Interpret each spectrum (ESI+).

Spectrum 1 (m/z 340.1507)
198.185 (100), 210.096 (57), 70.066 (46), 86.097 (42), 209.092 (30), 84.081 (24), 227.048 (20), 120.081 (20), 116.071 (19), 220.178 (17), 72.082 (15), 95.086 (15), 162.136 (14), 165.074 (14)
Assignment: Fragments with one fitting formula: 120.081 C8H10N+, 116.071 C5H10NO2+, 95.086 C7H11+, 86.097 C5H12N+, 84.081 C5H10N+, 72.082 C4H10N+. Formula: undetermined. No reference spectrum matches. RT 8.7 min.

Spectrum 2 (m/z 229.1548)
144.066 (100, C6H10NO3+ loss of C5H11N), 70.066 (58, C4H8N+), 98.061 (50, C5H8NO+), 86.097 (38, C5H12N+), 116.071 (31, C5H10NO2+), 109.102 (19, C8H13+), 201.087 (18), 183.113 (12, C9H15N2O2+ loss of C2H6O), 229.158 (12), 185.092 (11, C8H13N2O3+ loss of C3H8), 98.024 (7, C4H4NO2+), 139.087 (7, C7H11N2O+ loss of C4H10O2), 97.076 (6, C5H9N2+), 133.101 (5, C10H13+ loss of CH8N2O3)
Assignment: Ion formula probably C11H21N2O3+. Class: Carboxylic acids and derivatives. RT 8.7 min.

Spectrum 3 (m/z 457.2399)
457.242 (100, C19H33N6O7+ precursor), 86.097 (41, C5H12N+), 70.066 (36, C4H8N+), 116.071 (20, C5H10NO2+), 72.081 (17, C4H10N+), 84.081 (17, C5H10N+), 84.045 (11, C4H6NO+), 351.213 (8, C15H31N2O7+), 439.228 (8), 102.055 (7, C4H8NO2+), 100.113 (7, C6H14N+), 439.101 (7), 120.081 (6, C8H10N+), 88.040 (6, C3H6NO2+)
Assignment: Ion formula probably C19H33N6O7+. The call may need more than this one scan. RT 8.9 min.

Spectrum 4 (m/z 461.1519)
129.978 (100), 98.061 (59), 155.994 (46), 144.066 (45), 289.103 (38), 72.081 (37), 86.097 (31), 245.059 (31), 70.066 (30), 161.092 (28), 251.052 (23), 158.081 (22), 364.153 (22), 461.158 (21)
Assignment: Fragments with one fitting formula: 161.092 C6H13N2O3+, 158.081 C7H12NO3+, 144.066 C6H10NO3+, 98.061 C5H8NO+, 86.097 C5H12N+, 72.081 C4H10N+, 70.066 C4H8N+. Formula: undetermined. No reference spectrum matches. RT 8.9 min.

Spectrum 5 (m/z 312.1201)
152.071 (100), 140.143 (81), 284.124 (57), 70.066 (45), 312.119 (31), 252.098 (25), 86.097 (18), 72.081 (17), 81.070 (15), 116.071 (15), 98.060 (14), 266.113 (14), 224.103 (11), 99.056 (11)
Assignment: Fragments with one fitting formula: 152.071 C8H10NO2+, 140.143 C9H18N+, 116.071 C5H10NO2+, 99.056 C4H7N2O+, 98.060 C5H8NO+, 86.097 C5H12N+, 81.070 C6H9+, 72.081 C4H10N+, 70.066 C4H8N+. Formula: undetermined. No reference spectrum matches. RT 9.0 min.

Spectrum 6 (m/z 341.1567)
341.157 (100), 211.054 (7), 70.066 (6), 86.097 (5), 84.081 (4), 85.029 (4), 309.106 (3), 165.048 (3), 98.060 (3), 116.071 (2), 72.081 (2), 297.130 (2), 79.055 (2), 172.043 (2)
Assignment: Fragments with one fitting formula: 116.071 C5H10NO2+, 98.060 C5H8NO+, 86.097 C5H12N+, 85.029 C4H5O2+, 84.081 C5H10N+, 79.055 C6H7+, 72.081 C4H10N+. Formula: undetermined. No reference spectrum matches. RT 9.0 min.

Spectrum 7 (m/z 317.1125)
317.113 (100, C16H17N2O5+ precursor), 70.066 (87, C4H8N+), 86.097 (69), 125.096 (45, C8H13O+), 84.081 (37, C5H10N+), 116.071 (36, C5H10NO2+), 84.045 (34, C4H6NO+), 81.071 (31, C6H9+), 138.055 (31, C7H8NO2+), 91.055 (29, C7H7+), 157.065 (28, C11H9O+), 129.070 (27, C10H9+), 271.109 (27, C15H15N2O3+ loss of CH2O2), 105.071 (26, C8H9+)
Assignment: Ion formula probably C16H17N2O5+. This ion alone may not settle the call. RT 9.1 min.

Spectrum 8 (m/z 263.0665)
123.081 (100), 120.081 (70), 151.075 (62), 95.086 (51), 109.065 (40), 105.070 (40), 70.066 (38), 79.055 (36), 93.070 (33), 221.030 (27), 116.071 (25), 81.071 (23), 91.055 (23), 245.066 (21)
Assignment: Fragments with one fitting formula: 123.081 C8H11O+, 120.081 C8H10N+, 109.065 C7H9O+, 105.070 C8H9+, 95.086 C7H11+, 93.070 C7H9+, 91.055 C7H7+, 81.071 C6H9+, 79.055 C6H7+, 70.066 C4H8N+. Ranked ion formulas (unconfirmed): C12H11N2O5+ (score 0.44, explains 80%). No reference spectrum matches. RT 9.2 min.

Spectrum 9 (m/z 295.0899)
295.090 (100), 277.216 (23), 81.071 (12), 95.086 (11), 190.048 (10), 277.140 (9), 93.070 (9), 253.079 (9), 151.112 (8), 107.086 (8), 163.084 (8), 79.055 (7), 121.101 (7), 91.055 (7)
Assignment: Neutral losses: C2H2O to 253.079. Fragments with one fitting formula: 95.086 C7H11+, 93.070 C7H9+, 91.055 C7H7+, 81.071 C6H9+, 79.055 C6H7+. Formula: undetermined. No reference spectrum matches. RT 9.3 min.

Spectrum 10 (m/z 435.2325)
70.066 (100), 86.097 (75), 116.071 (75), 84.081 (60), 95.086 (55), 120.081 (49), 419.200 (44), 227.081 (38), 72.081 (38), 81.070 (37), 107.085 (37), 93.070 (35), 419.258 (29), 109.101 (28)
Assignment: Fragments with one fitting formula: 120.081 C8H10N+, 116.071 C5H10NO2+, 109.101 C8H13+, 107.085 C8H11+, 95.086 C7H11+, 93.070 C7H9+, 86.097 C5H12N+, 84.081 C5H10N+, 81.070 C6H9+, 72.081 C4H10N+, 70.066 C4H8N+. Formula: undetermined. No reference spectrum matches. RT 9.7 min.

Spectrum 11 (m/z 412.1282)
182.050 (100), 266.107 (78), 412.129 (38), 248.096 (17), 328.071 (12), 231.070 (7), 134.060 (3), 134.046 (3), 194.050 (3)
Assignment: Formula: undetermined. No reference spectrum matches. RT 9.8 min.

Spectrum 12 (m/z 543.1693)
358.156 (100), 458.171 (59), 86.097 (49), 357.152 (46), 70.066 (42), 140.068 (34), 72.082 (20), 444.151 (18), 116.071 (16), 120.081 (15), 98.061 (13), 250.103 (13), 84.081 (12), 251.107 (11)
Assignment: Fragments with one fitting formula: 120.081 C8H10N+, 116.071 C5H10NO2+, 98.061 C5H8NO+, 86.097 C5H12N+, 84.081 C5H10N+, 70.066 C4H8N+. Formula: undetermined. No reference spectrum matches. RT 9.9 min.

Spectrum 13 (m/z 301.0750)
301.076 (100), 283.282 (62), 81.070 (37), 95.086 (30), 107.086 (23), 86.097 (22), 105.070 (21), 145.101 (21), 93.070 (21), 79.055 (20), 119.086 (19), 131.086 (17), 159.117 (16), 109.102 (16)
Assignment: Fragments with one fitting formula: 159.117 C12H15+, 145.101 C11H13+, 131.086 C10H11+, 119.086 C9H11+, 109.102 C8H13+, 107.086 C8H11+, 105.070 C8H9+, 95.086 C7H11+, 93.070 C7H9+, 86.097 C5H12N+, 81.070 C6H9+, 79.055 C6H7+. Formula: undetermined. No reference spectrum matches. RT 10.0 min.

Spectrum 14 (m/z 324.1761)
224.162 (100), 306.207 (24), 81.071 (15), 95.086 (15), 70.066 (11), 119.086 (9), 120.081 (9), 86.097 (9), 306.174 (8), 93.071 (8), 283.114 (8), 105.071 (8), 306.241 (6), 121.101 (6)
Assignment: Fragments with one fitting formula: 121.101 C9H13+, 120.081 C8H10N+, 119.086 C9H11+, 105.071 C8H9+, 95.086 C7H11+, 93.071 C7H9+, 86.097 C5H12N+, 81.071 C6H9+, 70.066 C4H8N+. Formula: undetermined. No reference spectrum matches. RT 10.1 min.

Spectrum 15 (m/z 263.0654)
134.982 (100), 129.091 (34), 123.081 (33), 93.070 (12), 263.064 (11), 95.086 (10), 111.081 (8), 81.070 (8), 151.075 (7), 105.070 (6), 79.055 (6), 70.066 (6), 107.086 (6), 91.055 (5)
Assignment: Fragments with one fitting formula: 111.081 C7H11O+, 105.070 C8H9+, 93.070 C7H9+, 81.070 C6H9+, 79.055 C6H7+. Ranked ion formulas (unconfirmed): C8H17NaO6P+ (score 0.38, explains 79%). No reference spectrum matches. RT 10.3 min.

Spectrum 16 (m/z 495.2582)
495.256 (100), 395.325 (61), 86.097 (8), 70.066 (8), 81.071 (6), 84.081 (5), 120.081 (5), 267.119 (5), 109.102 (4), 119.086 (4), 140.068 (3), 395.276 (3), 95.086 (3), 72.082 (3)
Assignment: Fragments with one fitting formula: 120.081 C8H10N+, 119.086 C9H11+, 109.102 C8H13+, 95.086 C7H11+, 86.097 C5H12N+, 84.081 C5H10N+, 81.071 C6H9+, 70.066 C4H8N+. Formula: undetermined. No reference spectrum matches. RT 10.3 min.

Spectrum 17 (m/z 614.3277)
84.045 (100, C4H6NO+), 292.227 (96, C18H30NO2+), 113.035 (33, C4H5N2O2+), 448.270 (24, C25H38NO6+), 95.086 (23, C7H11+), 109.102 (17, C8H13+), 135.117 (16, C10H15+), 83.086 (15, C6H11+), 96.045 (15, C5H6NO+), 121.101 (13, C9H13+), 81.071 (11, C6H9+), 111.045 (11, C6H7O2+), 97.101 (10, C7H13+), 209.190 (9, C14H25O+)
Assignment: Ion formula probably C29H48N3O11+. RT 10.9 min.

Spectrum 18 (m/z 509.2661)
491.252 (100), 473.245 (73, C29H33N2O4+ loss of 2 H2O), 183.077 (69, C8H11N2O3+), 139.087 (60, C7H11N2O+), 455.232 (58, C26H33NO6+•), 70.066 (39, C4H8N+), 122.060 (38, C7H8NO+), 293.155 (34, C20H21O2+), 86.097 (30, C5H12N+), 427.236 (28, C25H33NO5+•), 418.199 (27), 97.077 (24, C5H9N2+), 193.098 (23, C10H13N2O2+), 81.070 (22, C6H9+)
Assignment: Likely formula C29H36N2O6 ([M+H]+, ion C29H37N2O6+). Class: Prenol lipids. RT 10.9 min.

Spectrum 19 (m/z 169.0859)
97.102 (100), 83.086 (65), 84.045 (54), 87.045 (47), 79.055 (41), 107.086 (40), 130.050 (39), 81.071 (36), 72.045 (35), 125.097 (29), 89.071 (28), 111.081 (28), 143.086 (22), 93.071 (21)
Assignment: Neutral losses: CO2 to 125.097, C3H2O3 to 83.086. Fragments with one fitting formula: 125.097 C8H13O+, 111.081 C7H11O+, 107.086 C8H11+, 97.102 C7H13+, 89.071 C3H9N2O+, 87.045 C4H7O2+, 83.086 C6H11+, 81.071 C6H9+. Formula: undetermined. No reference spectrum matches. RT 11.4 min.

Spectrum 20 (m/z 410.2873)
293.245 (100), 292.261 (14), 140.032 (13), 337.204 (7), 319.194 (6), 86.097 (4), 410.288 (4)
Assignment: Ranked ion formulas (unconfirmed): C21H41NNaO5+ (score 0.17, explains 83%). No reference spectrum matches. RT 11.4 min.

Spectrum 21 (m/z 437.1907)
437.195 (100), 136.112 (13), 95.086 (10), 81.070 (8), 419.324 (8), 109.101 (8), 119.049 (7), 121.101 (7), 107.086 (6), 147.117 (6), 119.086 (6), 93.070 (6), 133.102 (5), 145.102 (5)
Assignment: Fragments with one fitting formula: 147.117 C11H15+, 145.102 C11H13+, 136.112 C9H14N+, 133.102 C10H13+, 121.101 C9H13+, 119.086 C9H11+, 109.101 C8H13+, 107.086 C8H11+, 95.086 C7H11+, 93.070 C7H9+, 81.070 C6H9+. Formula: undetermined. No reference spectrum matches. RT 11.7 min.

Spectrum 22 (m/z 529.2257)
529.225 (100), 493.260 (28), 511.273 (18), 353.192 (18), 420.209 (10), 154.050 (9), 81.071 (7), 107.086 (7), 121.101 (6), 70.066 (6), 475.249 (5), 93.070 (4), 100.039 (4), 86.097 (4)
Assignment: Fragments with one fitting formula: 154.050 C7H8NO3+, 121.101 C9H13+, 107.086 C8H11+, 100.039 C4H6NO2+, 93.070 C7H9+, 86.097 C5H12N+, 81.071 C6H9+, 70.066 C4H8N+. Formula: undetermined. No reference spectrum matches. RT 11.8 min.

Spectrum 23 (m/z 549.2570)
549.258 (100, C29H38N2NaO7+ precursor), 531.247 (48, C29H36N2NaO6+ loss of H2O), 513.235 (7), 406.237 (3, C24H33NNaO3+), 95.086 (2, C7H11+), 475.223 (2), 123.042 (2), 81.071 (2), 86.097 (1), 457.212 (1), 109.102 (1), 257.268 (1), 514.219 (1), 242.248 (1)
Assignment: Ion formula probably C29H38N2NaO7+. RT 11.9 min.

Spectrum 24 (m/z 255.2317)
237.033 (100), 83.086 (80, C6H11+), 81.071 (67, C6H9+), 219.211 (59, C16H27+ loss of 2 H2O), 95.086 (58, C7H11+), 97.102 (51, C7H13+), 121.101 (50, C9H13+), 109.102 (48, C8H13+), 149.133 (46), 107.086 (45, C8H11+), 135.117 (43, C10H15+), 191.027 (42), 93.070 (37, C7H9+), 71.086 (36, C5H11+)
Assignment: The ion is C16H31O2+. Class: Fatty Acyls. RT 12.2 min.

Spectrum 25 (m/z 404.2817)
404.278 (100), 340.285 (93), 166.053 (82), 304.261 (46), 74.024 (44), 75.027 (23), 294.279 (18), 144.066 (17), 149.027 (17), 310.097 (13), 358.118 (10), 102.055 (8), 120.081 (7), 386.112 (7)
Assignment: Ranked ion formulas (unconfirmed): C21H42NO4S+ (score 0.76, explains 66%). Top candidate: [M+H]+ of C21H41NO4S. If C21H42NO4S+: assigned ions: 340.285 C20H38NO3+, 294.279 C19H36NO+, 166.053 C5H12NO3S+, 149.027 C5H9O3S+, 144.066 C6H10NO3+, 120.081 C8H10N+, 102.055 C4H8NO2+, 75.027 C3H7S+, 74.024 C2H4NO2+. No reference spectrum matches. RT 12.3 min.

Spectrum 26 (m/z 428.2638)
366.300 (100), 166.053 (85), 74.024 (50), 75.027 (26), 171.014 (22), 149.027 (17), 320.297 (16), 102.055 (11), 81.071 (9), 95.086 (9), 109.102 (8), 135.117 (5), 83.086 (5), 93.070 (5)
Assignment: The ion is C22H38NO7+. A better scan would help confirm this. Much of the strong signal is not assigned to this ion. RT 12.6 min.

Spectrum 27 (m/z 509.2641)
418.201 (100, C26H28NO4+ loss of C3H9NO2), 491.255 (74, C29H35N2O5+ loss of H2O), 100.040 (54, C4H6NO2+), 147.117 (50, C11H15+), 390.207 (44, C25H28NO3+), 436.213 (44, C26H30NO5+ loss of C3H7NO), 350.175 (38), 509.257 (37), 267.174 (35), 400.189 (34, C23H28O6+•), 249.164 (32, C19H21+), 144.029 (31, C5H6NO4+), 154.050 (30, C7H8NO3+), 105.070 (30, C8H9+)
Assignment: Likely formula C29H36N2O6 ([M+H]+, ion C29H37N2O6+). RT 12.9 min.

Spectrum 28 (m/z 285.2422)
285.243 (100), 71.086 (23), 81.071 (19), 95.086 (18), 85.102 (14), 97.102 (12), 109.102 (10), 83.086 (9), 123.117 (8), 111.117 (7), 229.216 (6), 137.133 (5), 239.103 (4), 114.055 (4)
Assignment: Fragments with one fitting formula: 137.133 C10H17+, 123.117 C9H15+, 111.117 C8H15+, 109.102 C8H13+, 97.102 C7H13+, 95.086 C7H11+, 85.102 C6H13+, 83.086 C6H11+, 81.071 C6H9+. Formula: undetermined. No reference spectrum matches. RT 12.9 min.

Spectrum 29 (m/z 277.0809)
134.982 (100, CH5NaO4P+), 143.107 (47, C8H15O2+), 277.081 (12, C9H19NaO6P+ precursor), 125.096 (5, C8H13O+), 107.086 (4), 259.070 (3), 71.050 (3), 95.086 (2)
Assignment: Likely formula C9H19O6P ([M+Na]+, ion C9H19NaO6P+). RT 13.1 min.

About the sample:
Organism or sample type: Streptomyces clavuligerus
Mass spectrometer: Q Exactive
Extract: methanol
Genotype: nocE overexpression
Data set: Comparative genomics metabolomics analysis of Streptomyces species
